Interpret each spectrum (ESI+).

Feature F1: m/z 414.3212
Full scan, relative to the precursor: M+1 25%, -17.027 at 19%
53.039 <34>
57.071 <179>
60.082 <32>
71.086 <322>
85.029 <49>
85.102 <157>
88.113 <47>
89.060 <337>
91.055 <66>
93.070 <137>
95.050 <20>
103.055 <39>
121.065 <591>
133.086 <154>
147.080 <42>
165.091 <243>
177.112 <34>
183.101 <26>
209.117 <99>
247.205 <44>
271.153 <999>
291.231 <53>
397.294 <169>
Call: C23H44NO5+; most likely C23H40O5 as [M+NH4]+. No structure assigned. RT = 1.2 min Energy setting: 40.
Fragment ions: 397.294 C23H41O5+ (loss of NH3); 271.153 C14H23O5+; 165.091 C10H13O2+; 147.080 C10H11O+; 121.065 C8H9O+; 93.070 C7H9+; 91.055 C7H7+; 85.102 C6H13+; 85.029 C4H5O2+; 71.086 C5H11+; 57.071 C4H9+
Candidates for C23H40O5 [M+NH4]+, with the chance of each: CCCCCCC(C)(C)c1ccc(OCCOCCOCCOCCO)cc1, p=30%; something else, p=70%

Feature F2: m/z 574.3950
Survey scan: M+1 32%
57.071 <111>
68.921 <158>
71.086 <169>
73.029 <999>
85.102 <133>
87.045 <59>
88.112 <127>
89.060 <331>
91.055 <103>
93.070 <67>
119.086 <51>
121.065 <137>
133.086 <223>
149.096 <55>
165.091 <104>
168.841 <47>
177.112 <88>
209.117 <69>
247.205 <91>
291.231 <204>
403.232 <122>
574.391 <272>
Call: [M+NH4]+ of C30H52O9; a weak lead is CCCCCCCCCc1ccc(OCCOCCOCCOCCOCCOCCOCCC(=O)O)cc1 or something close to it. RT = 1.2 min Energy setting: 40.
Fragment ions: 574.391 C30H56NO9+ (precursor); 403.232 C20H35O8+; 291.231 C19H31O2+; 247.205 C17H27O+; 209.117 C12H17O3+; 177.112 C8H17O4+; 165.091 C10H13O2+; 149.096 C10H13O+; 133.086 C6H13O3+; 121.065 C8H9O+; 119.086 C9H11+; 93.070 C7H9+; 91.055 C7H7+; 89.060 C4H9O2+; 87.045 C4H7O2+; 85.102 C6H13+; 73.029 C3H5O2+; 71.086 C5H11+; 57.071 C4H9+
Candidates for C30H52O9 [M+NH4]+, with the chance of each: CCCCCCCCCc1ccc(OCCOCCOCCOCCOCCOCCOCCC(=O)O)cc1, p=21%; CCCCCCCCCc1ccc(OCCOCCOCCOCCOCCOCCOCCOC=O)cc1 (in silico), p=5%; something else, p=74%

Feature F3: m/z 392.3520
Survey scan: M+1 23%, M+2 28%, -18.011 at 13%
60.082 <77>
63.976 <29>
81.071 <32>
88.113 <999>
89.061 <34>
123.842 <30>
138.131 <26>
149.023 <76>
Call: Ion formula probably C25H46NO2+. RT = 1.2 min Energy setting: 40.
Fragment ions: 88.113 C5H14N+; 60.082 C3H10N+

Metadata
Species: Mus musculus
MS platform: Thermo Q Exactive Plus Orbitrap
Run details: method: positive ion mode, reversed phase C18; genotype: Fgf21 floxed control (wild type); material: heart; treatment: sham surgery (control); time: 3 days post-surgery; timepoint: 3 Days
Data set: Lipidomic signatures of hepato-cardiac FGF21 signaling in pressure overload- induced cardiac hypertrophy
